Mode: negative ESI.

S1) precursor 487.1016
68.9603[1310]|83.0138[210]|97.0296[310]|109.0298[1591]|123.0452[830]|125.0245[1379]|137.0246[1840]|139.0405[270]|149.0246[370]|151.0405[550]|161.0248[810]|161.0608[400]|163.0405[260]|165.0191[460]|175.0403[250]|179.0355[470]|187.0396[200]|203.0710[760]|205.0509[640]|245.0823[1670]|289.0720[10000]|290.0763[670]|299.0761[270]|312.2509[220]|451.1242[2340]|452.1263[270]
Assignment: Fragments with one fitting formula: 125.0245 C6H5O3-, 123.0452 C7H7O2-, 109.0298 C6H5O2-. No confident formula. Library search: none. Collision energy 27.5.

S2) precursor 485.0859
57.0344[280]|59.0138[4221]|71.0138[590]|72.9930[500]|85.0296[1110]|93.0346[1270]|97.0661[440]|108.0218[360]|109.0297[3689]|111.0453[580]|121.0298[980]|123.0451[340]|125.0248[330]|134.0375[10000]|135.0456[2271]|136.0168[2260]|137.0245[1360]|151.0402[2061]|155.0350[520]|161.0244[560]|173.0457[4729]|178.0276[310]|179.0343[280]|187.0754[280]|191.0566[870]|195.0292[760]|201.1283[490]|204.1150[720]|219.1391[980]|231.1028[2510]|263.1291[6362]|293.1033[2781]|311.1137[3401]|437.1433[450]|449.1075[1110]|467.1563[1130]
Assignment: Tentative composition C21H22ClO11-. Collision energy 27.5.
Assigned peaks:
m/z 59.0138 C2H3O2-
m/z 71.0138 C3H3O2-
m/z 72.9930 C2HO3-
m/z 85.0296 C4H5O2-
m/z 93.0346 C6H5O-
m/z 97.0661 C6H9O-
m/z 109.0297 C6H5O2-
m/z 111.0453 C6H7O2-
m/z 121.0298 C7H5O2-
m/z 134.0375 C8H6O2-•
m/z 135.0456 C8H7O2-
m/z 136.0168 C7H4O3-•
m/z 137.0245 C7H5O3-
m/z 151.0402 C8H7O3-
m/z 155.0350 C7H7O4-
m/z 161.0244 C9H5O3-
m/z 173.0457 C7H9O5-
m/z 191.0566 C7H11O6-
m/z 201.1283 C14H17O-
m/z 219.1391 C14H19O2-
m/z 231.1028 C14H15O3-
m/z 263.1291 C15H19O4-
m/z 293.1033 C15H17O6- (C6H5ClO5 lost)
m/z 311.1137 C15H19O7- (C6H3ClO4 lost)

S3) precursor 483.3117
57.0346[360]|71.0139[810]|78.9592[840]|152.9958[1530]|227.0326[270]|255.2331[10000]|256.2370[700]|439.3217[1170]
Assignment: Mass differences fit CO2 to 439.3217. Fragments with one fitting formula: 71.0139 C3H3O2-. No confident formula. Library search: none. Collision energy 27.5.

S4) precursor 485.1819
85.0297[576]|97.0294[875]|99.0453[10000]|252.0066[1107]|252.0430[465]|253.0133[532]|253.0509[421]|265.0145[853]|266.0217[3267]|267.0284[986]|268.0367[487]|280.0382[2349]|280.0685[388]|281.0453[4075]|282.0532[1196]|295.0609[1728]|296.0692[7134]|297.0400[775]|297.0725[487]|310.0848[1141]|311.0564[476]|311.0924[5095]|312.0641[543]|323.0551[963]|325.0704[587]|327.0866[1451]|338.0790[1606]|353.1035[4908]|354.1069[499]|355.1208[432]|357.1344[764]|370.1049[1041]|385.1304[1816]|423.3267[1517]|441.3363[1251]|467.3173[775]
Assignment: Tentative composition C26H29O9-. Collision energy 27.5.
Assigned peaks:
m/z 85.0297 C4H5O2-
m/z 97.0294 C5H5O2-
m/z 99.0453 C5H7O2-
m/z 253.0509 C15H9O4-
m/z 281.0453 C16H9O5-
m/z 282.0532 C16H10O5-•
m/z 295.0609 C17H11O5- (C9H18O4 lost)
m/z 296.0692 C17H12O5-•
m/z 297.0400 C16H9O6- (C10H20O3 lost)
m/z 310.0848 C18H14O5-•
m/z 311.0564 C17H11O6- (C9H18O3 lost)
m/z 311.0924 C18H15O5- (C8H14O4 lost)
m/z 353.1035 C20H17O6- (C6H12O3 lost)
m/z 357.1344 C20H21O6- (C6H8O3 lost)
m/z 385.1304 C21H21O7- (C5H8O2 lost)

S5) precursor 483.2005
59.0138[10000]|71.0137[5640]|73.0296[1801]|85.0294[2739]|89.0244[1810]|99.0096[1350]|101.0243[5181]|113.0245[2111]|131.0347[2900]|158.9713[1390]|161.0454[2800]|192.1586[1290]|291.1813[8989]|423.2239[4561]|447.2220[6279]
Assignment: [M+Cl]- of C21H36O10; a weak lead is CC1(C)C2CCC(COC3OC(COC4OCC(O)(CO)C4O)C(O)C(O)C3O)C1C2 or something close to it. Class: Prenol lipids. Collision energy 27.5.
Structure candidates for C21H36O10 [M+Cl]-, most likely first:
CC1(C)C2CCC(COC3OC(COC4OCC(O)(CO)C4O)C(O)C(O)C3O)C1C2: 0.52
CC1(C)C2CCC1(C)C(OC1OC(COC3OCC(O)(CO)C3O)C(O)C(O)C1O)C2: 0.07
CC1(C)C2CCC(C2)C1COC1OC(COC2OCC(O)(CO)C2O)C(O)C(O)C1O: 0.04
none of these: 0.37
Assigned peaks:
m/z 59.0138 C2H3O2-
m/z 71.0137 C3H3O2-
m/z 73.0296 C3H5O2-
m/z 85.0294 C4H5O2-
m/z 89.0244 C3H5O3-
m/z 99.0096 C4H3O3-
m/z 101.0243 C4H5O3-
m/z 113.0245 C5H5O3-
m/z 131.0347 C5H7O4-
m/z 158.9713 C2H4ClO6-
m/z 161.0454 C6H9O5-
m/z 291.1813 C14H27O6- (C7H9ClO4 lost)
m/z 423.2239 C19H35O10- (C2HCl lost)

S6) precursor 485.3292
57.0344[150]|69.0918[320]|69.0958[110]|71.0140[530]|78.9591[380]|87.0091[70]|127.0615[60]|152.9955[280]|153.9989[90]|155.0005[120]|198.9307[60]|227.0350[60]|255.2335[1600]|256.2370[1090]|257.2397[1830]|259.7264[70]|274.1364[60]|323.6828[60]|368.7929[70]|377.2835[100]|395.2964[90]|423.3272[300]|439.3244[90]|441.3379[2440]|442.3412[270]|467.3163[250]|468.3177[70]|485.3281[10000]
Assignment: Fragments with one fitting formula: 71.0140 C3H3O2-, 57.0344 C3H5O-. No confident formula. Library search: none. Collision energy 27.5.

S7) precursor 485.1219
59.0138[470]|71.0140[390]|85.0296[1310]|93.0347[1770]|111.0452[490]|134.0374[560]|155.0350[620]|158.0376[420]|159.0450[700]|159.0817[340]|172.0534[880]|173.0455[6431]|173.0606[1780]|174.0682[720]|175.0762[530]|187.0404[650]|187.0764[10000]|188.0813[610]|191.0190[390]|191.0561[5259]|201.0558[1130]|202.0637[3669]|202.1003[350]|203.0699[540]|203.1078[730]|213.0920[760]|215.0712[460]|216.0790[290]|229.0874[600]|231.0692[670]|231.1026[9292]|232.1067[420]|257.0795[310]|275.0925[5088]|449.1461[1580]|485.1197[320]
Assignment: Ion C22H26ClO10-, likely [M+Cl]- of C22H26O10; structure open. Collision energy 27.5.
Assigned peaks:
m/z 59.0138 C2H3O2-
m/z 85.0296 C4H5O2-
m/z 93.0347 C6H5O-
m/z 111.0452 C6H7O2-
m/z 155.0350 C7H7O4-
m/z 159.0450 C10H7O2-
m/z 173.0455 C7H9O5-
m/z 173.0606 C11H9O2-
m/z 175.0762 C11H11O2-
m/z 187.0404 C11H7O3-
m/z 187.0764 C12H11O2-
m/z 191.0561 C7H11O6-
m/z 201.0558 C12H9O3-
m/z 202.0637 C12H10O3-•
m/z 203.1078 C13H15O2-
m/z 213.0920 C14H13O2-
m/z 215.0712 C13H11O3-
m/z 229.0874 C14H13O3-
m/z 231.1026 C14H15O3-
m/z 275.0925 C15H15O5-
m/z 449.1461 C22H25O10- (HCl lost)
m/z 485.1197 C22H26ClO10- (precursor)

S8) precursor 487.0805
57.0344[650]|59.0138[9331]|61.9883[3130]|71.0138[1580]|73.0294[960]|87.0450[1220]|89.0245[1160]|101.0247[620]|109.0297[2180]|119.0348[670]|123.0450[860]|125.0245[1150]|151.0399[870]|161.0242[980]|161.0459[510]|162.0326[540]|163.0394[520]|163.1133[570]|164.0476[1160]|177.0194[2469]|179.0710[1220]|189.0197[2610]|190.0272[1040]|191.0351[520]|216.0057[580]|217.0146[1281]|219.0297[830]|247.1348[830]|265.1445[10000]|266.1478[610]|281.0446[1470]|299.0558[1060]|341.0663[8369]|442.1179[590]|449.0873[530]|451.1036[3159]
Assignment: Mass differences fit HCl to 451.1036. Fragments with one fitting formula: 163.1133 C11H15O-, 161.0459 C6H9O5-, 151.0399 C8H7O3-, 125.0245 C6H5O3-, 123.0450 C7H7O2-, 109.0297 C6H5O2-, 101.0247 C4H5O3-, 89.0245 C3H5O3-, 87.0450 C4H7O2-, 73.0294 C3H5O2-, 71.0138 C3H3O2-, 59.0138 C2H3O2-, 57.0344 C3H5O-. No confident formula. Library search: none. Collision energy 27.5.

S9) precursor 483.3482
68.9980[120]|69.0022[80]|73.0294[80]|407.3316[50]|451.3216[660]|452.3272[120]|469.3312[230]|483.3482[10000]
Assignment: Ion C31H47O4-, likely [M-H]- of C31H48O4; structure open. Collision energy 27.5.
Assigned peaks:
m/z 68.9980 C3HO2-
m/z 73.0294 C3H5O2-
m/z 407.3316 C29H43O- (C2H4O3 lost)
m/z 451.3216 C30H43O3- (CH4O lost)
m/z 483.3482 C31H47O4- (precursor)

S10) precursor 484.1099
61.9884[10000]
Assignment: Tentative composition C20H22NO13-. Collision energy 27.5.

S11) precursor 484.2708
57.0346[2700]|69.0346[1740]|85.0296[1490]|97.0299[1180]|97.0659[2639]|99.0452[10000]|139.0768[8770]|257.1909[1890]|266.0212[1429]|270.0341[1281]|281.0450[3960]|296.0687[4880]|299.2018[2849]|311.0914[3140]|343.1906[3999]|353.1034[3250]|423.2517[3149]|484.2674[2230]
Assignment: Tentative composition C28H38NO6-. Collision energy 27.5.
Assigned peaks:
m/z 57.0346 C3H5O-
m/z 69.0346 C4H5O-
m/z 85.0296 C4H5O2-
m/z 97.0299 C5H5O2-
m/z 97.0659 C6H9O-
m/z 99.0452 C5H7O2-
m/z 139.0768 C8H11O2-
m/z 257.1909 C18H25O-
m/z 296.0687 C17H12O5-•
m/z 299.2018 C20H27O2- (C8H11NO4 lost)
m/z 484.2674 C28H38NO6- (precursor)

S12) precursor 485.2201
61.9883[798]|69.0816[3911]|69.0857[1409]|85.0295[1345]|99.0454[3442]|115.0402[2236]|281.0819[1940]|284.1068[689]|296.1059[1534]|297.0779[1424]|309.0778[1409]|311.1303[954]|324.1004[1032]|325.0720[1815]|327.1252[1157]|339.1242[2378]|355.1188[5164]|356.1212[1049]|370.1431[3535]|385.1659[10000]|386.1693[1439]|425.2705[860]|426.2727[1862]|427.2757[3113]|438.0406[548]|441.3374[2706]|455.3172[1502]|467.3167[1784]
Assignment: Fragments with one fitting formula: 115.0402 C5H7O3-, 99.0454 C5H7O2-, 85.0295 C4H5O2-. No confident formula. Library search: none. Collision energy 27.5.

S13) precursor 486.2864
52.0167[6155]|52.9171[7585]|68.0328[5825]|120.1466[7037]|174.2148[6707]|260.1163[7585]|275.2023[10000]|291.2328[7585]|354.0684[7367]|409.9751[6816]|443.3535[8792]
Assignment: Tentative composition C28H40NO6-. Some main peaks are unassigned, so the spectrum may be mixed. Collision energy 27.5.

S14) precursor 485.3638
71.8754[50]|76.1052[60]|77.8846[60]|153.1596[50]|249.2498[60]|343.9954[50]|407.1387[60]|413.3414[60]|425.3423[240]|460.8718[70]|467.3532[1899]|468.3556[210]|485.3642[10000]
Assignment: Mass differences fit H2O to 467.3532, C2H4O2 to 425.3423. Ranked ion formulas (unconfirmed): C31H49O4- (42% of fragment height). The first would be C31H50O4 as [M-H]-. Under C31H49O4-: assigned ions: 467.3532 C31H47O3-, 425.3423 C29H45O2-. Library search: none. Collision energy 27.5.

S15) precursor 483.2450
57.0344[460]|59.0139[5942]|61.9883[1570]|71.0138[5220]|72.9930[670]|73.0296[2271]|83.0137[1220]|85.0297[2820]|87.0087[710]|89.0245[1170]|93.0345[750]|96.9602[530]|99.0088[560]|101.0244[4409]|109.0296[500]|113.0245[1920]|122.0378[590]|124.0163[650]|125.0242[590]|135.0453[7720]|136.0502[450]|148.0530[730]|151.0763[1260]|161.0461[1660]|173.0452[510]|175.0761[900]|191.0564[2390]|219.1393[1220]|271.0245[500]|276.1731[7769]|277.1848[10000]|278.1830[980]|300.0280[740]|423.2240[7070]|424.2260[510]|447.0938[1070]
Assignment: Composition C21H39O12-; not identified further. Collision energy 27.5.
Assigned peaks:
m/z 57.0344 C3H5O-
m/z 59.0139 C2H3O2-
m/z 71.0138 C3H3O2-
m/z 72.9930 C2HO3-
m/z 73.0296 C3H5O2-
m/z 83.0137 C4H3O2-
m/z 85.0297 C4H5O2-
m/z 87.0087 C3H3O3-
m/z 89.0245 C3H5O3-
m/z 93.0345 C6H5O-
m/z 99.0088 C4H3O3-
m/z 101.0244 C4H5O3-
m/z 109.0296 C6H5O2-
m/z 113.0245 C5H5O3-
m/z 125.0242 C6H5O3-
m/z 135.0453 C8H7O2-
m/z 151.0763 C9H11O2-
m/z 161.0461 C6H9O5-
m/z 173.0452 C7H9O5-
m/z 175.0761 C11H11O2-
m/z 191.0564 C7H11O6-
m/z 219.1393 C14H19O2-
m/z 423.2240 C19H35O10- (C2H4O2 lost)

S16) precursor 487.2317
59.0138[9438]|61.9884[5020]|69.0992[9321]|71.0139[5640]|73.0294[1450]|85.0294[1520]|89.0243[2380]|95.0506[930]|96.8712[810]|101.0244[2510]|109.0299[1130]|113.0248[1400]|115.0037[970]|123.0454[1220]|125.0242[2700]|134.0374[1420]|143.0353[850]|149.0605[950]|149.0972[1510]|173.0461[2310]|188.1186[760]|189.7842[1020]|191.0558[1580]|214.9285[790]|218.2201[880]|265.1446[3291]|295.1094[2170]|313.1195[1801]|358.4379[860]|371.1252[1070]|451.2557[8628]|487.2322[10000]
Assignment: Mass differences fit HCl to 451.2557. Fragments with one fitting formula: 173.0461 C7H9O5-, 149.0972 C10H13O-, 143.0353 C6H7O4-, 125.0242 C6H5O3-, 123.0454 C7H7O2-, 115.0037 C4H3O4-, 113.0248 C5H5O3-, 109.0299 C6H5O2-, 101.0244 C4H5O3-, 95.0506 C6H7O-, 89.0243 C3H5O3-, 85.0294 C4H5O2-, 73.0294 C3H5O2-, 71.0139 C3H3O2-, 59.0138 C2H3O2-. Commonly read as 89.0243 (lactate), though other structures fit. No confident formula. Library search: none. Collision energy 27.5.

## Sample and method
Organism listed for the study: Schisandra chinensis
MS platform: Q Exactive
Data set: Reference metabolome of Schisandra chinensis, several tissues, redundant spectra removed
